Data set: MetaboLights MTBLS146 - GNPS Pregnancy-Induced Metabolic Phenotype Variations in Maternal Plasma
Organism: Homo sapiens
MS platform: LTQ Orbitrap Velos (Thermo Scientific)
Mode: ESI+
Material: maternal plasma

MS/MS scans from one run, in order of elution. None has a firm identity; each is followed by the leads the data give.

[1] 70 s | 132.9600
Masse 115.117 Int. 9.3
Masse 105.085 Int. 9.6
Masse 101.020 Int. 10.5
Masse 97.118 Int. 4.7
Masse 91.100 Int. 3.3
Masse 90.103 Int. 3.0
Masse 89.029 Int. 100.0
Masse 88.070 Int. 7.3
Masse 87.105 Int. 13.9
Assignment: Likely inorganic or metal-containing ion. This scan alone may not settle the call. Confidence 0.78.

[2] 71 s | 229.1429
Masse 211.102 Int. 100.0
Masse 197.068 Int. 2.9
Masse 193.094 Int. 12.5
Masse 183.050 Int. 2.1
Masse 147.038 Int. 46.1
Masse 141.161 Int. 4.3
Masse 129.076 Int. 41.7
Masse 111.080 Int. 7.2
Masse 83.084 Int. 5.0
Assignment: The ion is C12H21O4+. This scan alone may not settle the call. Some main peaks are unassigned, so the spectrum may be mixed.

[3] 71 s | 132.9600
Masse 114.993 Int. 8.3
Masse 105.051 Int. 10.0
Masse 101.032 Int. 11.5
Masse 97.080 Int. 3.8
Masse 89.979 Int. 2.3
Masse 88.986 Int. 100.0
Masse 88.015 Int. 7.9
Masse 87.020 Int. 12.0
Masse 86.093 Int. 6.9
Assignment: Likely inorganic or metal-containing ion. This scan alone may not settle the call. Confidence 0.78.
